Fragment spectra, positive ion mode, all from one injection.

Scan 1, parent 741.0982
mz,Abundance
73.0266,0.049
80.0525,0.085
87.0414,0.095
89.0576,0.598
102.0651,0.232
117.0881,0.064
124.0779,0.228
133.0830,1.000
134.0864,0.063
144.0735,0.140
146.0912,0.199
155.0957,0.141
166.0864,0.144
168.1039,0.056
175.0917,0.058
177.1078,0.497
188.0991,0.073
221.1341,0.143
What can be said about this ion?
Fragments with one fitting formula: 146.0912 C5H12N3O2+, 102.0651 C3H8N3O+. Observed at 4.8 min.

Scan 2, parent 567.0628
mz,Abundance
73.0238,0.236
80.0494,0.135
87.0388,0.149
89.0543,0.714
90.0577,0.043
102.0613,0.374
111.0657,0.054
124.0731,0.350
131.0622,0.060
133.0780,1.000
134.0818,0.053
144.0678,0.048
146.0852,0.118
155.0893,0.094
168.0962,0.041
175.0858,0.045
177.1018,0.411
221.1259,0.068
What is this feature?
Fragments with one fitting formula: 111.0657 C4H7N4+, 80.0494 C5H6N+. Observed at 4.8 min.

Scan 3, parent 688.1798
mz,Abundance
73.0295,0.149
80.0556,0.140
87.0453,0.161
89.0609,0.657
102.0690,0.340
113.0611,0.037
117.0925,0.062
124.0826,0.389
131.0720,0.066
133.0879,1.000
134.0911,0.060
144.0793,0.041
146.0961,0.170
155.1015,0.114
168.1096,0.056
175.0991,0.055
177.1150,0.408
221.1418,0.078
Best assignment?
Fragments with one fitting formula: 117.0925 C6H13O2+, 89.0609 C4H9O2+, 87.0453 C4H7O2+, 73.0295 C3H5O2+. Observed at 4.9 min.

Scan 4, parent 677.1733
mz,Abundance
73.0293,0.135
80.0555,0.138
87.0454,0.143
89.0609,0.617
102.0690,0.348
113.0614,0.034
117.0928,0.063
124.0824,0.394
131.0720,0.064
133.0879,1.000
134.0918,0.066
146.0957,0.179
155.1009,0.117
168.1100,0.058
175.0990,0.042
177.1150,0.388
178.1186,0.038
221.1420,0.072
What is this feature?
Fragments with one fitting formula: 89.0609 C4H9O2+, 87.0454 C4H7O2+, 73.0293 C3H5O2+. Observed at 4.9 min.

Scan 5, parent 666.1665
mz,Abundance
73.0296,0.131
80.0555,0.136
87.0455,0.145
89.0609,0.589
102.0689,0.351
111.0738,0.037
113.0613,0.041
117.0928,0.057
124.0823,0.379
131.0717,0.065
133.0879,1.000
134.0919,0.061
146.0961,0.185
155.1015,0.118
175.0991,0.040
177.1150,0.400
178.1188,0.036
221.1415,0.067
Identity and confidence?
Fragments with one fitting formula: 89.0609 C4H9O2+, 73.0296 C3H5O2+. Observed at 4.9 min.

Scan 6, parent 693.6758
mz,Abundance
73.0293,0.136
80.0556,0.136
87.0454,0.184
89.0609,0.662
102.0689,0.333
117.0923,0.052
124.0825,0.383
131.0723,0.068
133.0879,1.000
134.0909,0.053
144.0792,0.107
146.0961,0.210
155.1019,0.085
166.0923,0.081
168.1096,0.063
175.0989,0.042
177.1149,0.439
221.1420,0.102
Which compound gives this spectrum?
Fragments with one fitting formula: 117.0923 C6H13O2+, 89.0609 C4H9O2+, 87.0454 C4H7O2+, 73.0293 C3H5O2+. Observed at 4.9 min.

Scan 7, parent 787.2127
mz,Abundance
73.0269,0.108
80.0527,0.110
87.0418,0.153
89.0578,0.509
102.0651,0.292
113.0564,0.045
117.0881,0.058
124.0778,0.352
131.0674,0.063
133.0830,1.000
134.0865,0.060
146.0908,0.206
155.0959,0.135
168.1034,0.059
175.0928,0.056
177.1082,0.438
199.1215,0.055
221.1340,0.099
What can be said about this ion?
Fragments with one fitting formula: 168.1034 C9H14NO2+, 102.0651 C3H8N3O+. Observed at 5.0 min.

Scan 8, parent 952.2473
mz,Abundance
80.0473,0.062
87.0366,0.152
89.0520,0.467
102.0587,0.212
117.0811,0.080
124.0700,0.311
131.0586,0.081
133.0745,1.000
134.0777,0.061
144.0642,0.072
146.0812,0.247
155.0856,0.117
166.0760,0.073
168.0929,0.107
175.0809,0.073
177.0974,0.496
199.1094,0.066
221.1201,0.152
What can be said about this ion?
Fragments with one fitting formula: 155.0856 C12H11+, 146.0812 C6H12NO3+. Observed at 5.1 min.

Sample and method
Sample origin: Homo sapiens
Instrument: maXis
Preparation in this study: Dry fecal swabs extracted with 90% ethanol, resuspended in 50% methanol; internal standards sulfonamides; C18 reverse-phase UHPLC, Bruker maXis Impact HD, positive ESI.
Material: feces (swab extract)
Extract: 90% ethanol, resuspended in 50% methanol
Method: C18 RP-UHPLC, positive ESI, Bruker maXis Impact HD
Dataset: feeding study
